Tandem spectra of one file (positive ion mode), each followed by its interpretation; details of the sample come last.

{"title": "F1", "precursor_mz": 153.0208, "masses": [135.079,120.980,111.043,107.085,107.048,107.015,106.963,102.969,97.064,95.048,93.069,91.053,89.022,88.952,84.959,83.048,81.069,79.053,71.012,69.069,67.054,65.038,65.005,62.989,58.942,56.964,55.054,55.017], "heights": [37,46,47,69,56,563,48,152,65,50,88,42,331,34,999,146,45,174,163,75,64,36,433,959,49,222,132,63], "ion": ["","","","","","C3H7O2S+ (CH2O2 lost)","","","","","","","C3H5O3+ (CH4OS lost)","","","","","","C3H3O2+ (CH6O2S lost)","","","","CH5OS+ (C3H4O3 lost)","CH3OS+ (C3H6O3 lost)","","","C4H7+ (H2O4S lost)","C3H3O+ (CH6O3S lost)"]}
Interpretation: Likely formula C4H8O4S ([M+H]+, ion C4H9O4S+). Eluted at 79 s.
Ranked candidates for C4H8O4S [M+H]+: 2-hydroxy-3-methylsulfinylpropanoic acid, C[S+]([O-])CC(O)C(=O)O (in silico) (0.20) | none of these (0.80)

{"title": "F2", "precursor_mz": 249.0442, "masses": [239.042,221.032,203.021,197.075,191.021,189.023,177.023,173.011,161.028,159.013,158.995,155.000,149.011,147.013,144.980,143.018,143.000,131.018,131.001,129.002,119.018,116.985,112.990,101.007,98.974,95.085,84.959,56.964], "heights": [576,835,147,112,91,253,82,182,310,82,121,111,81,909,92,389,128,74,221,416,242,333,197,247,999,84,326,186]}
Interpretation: Mass differences fit C2H4O2 to 189.023. Eluted at 80 s.

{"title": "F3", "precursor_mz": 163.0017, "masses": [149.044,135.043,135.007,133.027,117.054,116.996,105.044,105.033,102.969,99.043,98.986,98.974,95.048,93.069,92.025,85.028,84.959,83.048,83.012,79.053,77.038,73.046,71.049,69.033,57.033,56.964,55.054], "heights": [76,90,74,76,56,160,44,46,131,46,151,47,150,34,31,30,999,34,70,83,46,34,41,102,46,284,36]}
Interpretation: Likely calcium adduct ion: CaC2H7N2O4+. Eluted at 80 s.

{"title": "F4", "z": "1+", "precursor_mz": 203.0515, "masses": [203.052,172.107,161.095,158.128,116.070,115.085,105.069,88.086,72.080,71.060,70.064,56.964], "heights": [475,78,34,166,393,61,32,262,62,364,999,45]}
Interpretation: By mass alone: 71.060 C3H7N2+. Eluted at 80 s.

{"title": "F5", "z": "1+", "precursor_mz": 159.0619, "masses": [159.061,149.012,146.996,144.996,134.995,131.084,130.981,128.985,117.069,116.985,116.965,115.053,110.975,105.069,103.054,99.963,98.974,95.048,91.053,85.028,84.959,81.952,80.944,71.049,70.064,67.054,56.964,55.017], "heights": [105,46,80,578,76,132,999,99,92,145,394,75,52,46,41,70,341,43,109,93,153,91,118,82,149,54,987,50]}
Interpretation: By mass alone: 85.028 C4H5O2+. Eluted at 80 s.

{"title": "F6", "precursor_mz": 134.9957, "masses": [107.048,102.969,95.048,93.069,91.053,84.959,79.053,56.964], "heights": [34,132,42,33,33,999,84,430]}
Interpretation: Likely calcium adduct ion: CaC2H7O4+. Eluted at 80 s.

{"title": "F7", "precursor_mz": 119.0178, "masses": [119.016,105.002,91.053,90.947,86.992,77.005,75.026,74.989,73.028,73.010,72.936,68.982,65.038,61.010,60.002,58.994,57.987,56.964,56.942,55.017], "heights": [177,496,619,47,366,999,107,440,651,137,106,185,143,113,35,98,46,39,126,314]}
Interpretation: Likely magnesium adduct ion: MgC2H7O4+. This scan alone may not settle the call. Eluted at 81 s.

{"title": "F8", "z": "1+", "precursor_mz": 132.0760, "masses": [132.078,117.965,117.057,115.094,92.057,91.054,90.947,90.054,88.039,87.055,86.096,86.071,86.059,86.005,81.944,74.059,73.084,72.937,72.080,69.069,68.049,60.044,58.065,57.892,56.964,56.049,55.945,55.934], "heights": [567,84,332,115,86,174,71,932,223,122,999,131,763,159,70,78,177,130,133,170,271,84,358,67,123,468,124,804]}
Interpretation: Mass differences fit CH3NO to 87.055, CH2O2 to 86.071. By mass alone: 90.054 C3H8NO2+, 88.039 C3H6NO2+, 87.055 C3H7N2O+, 86.071 C3H8N3+, 86.059 C4H8NO+, 74.059 C3H8NO+, 69.069 C5H9+, 68.049 C4H6N+, 60.044 C2H6NO+, 58.065 C3H8N+, 56.049 C3H6N+. Eluted at 81 s.

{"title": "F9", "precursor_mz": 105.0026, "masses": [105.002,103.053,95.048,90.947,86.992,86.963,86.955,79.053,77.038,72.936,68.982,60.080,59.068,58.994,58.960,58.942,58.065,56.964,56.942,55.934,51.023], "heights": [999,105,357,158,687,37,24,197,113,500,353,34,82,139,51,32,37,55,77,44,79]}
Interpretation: Mass differences fit H2O to 86.992, 2 H2O to 68.982. Eluted at 81 s.

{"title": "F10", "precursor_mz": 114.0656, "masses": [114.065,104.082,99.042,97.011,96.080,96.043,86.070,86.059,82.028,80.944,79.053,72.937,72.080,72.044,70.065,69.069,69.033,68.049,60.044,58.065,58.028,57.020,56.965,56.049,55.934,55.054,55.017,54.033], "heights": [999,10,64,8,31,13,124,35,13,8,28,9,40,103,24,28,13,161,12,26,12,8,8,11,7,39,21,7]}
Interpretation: Ion formula probably C4H8N3O+. Eluted at 81 s.

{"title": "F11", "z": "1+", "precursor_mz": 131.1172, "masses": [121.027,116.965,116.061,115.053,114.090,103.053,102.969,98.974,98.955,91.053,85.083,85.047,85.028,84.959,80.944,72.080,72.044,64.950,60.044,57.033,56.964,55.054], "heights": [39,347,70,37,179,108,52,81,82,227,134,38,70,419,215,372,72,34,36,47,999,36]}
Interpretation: The ion is C6H15N2O+. Some main peaks are unassigned, so the spectrum may be mixed. Eluted at 81 s.

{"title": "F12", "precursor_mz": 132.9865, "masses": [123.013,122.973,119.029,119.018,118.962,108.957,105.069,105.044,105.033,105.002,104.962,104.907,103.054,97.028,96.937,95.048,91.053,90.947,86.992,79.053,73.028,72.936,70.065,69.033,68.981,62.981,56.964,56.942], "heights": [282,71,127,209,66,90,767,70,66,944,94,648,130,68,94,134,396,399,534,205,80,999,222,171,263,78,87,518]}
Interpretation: No confident match or formula. Eluted at 82 s.

{"title": "F13", "z": "1+", "precursor_mz": 175.1069, "masses": [134.080,130.121,130.097,117.054,113.078,100.021,99.043,88.075,85.083,85.064,84.959,71.049,70.065,60.080,60.055,56.964,55.934], "heights": [128,57,867,145,114,54,86,61,33,33,52,999,411,53,316,55,42], "ion": ["C5H12NO3+ (C2H3N lost)","","","C5H9O3+ (C2H6N2 lost)","","","C5H7O2+ (C2H8N2O lost)","C4H10NO+ (C3H5NO2 lost)","","","","C4H7O+","C4H8N+","C3H10N+","","",""]}
Interpretation: Likely formula C7H14N2O3 ([M+H]+, ion C7H15N2O3+). This scan alone may not settle the call. Eluted at 82 s.

{"title": "F14", "precursor_mz": 114.0907, "masses": [114.090,104.081,99.042,97.011,96.080,96.043,86.096,86.071,86.059,82.028,79.054,72.937,72.080,72.044,71.032,70.064,70.028,69.069,69.033,68.049,63.942,58.065,58.028,57.044,56.049,55.054,55.017,54.033], "heights": [999,107,230,45,125,68,41,660,236,63,115,66,66,450,37,128,43,182,61,977,41,166,45,44,79,140,119,46], "ion": ["C6H12NO+ precursor","","","","C6H10N+ (H2O lost)","","C5H12N+ (CO lost)","","C4H8NO+ (C2H4 lost)","","C6H7+ (H2O + NH3 lost)","","C4H10N+ (C2H2O lost)","C3H6NO+ (C3H6 lost)","","C4H8N+ (C2H4O lost)","C3H4NO+ (C3H8 lost)","C5H9+ (CH3NO lost)","C4H5O+ (C2H7N lost)","C4H6N+ (C2H6O lost)","","C3H8N+ (C3H4O lost)","C2H4NO+ (C4H8 lost)","","C3H6N+ (C3H6O lost)","C4H7+ (C2H5NO lost)","C3H3O+ (C3H9N lost)","C3H4N+ (C3H8O lost)"]}
Interpretation: Likely formula C6H11NO ([M+H]+, ion C6H12NO+). Eluted at 82 s.
Ranked candidates for C6H11NO [M+H]+: Caprolactam, OC1=NCCCCC1 (0.32) | 2-imino-4-methylpentanal, CC(C)CC(=N)C=O (0.05) | 2-iminohexanal, CCCCC(=N)C=O (0.05) | none of these (0.58)

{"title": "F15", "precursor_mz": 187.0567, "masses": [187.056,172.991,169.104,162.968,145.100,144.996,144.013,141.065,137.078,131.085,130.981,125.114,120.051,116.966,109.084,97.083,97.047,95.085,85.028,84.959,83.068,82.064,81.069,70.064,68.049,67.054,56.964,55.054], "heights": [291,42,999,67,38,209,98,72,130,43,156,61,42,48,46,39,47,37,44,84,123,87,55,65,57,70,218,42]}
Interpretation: By mass alone: 141.065 C6H9N2O2+, 82.064 C5H8N+, 68.049 C4H6N+. Eluted at 83 s.

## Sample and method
Source: Homo sapiens
Instrument: Orbitrap Fusion Lumos
Preparation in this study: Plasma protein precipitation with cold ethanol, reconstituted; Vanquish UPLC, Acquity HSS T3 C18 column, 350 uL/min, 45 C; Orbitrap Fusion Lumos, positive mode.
Sample: method: C18 HSS T3, positive mode; extract: cold ethanol protein precipitation; material: plasma (NIST SRM 1950)
Project: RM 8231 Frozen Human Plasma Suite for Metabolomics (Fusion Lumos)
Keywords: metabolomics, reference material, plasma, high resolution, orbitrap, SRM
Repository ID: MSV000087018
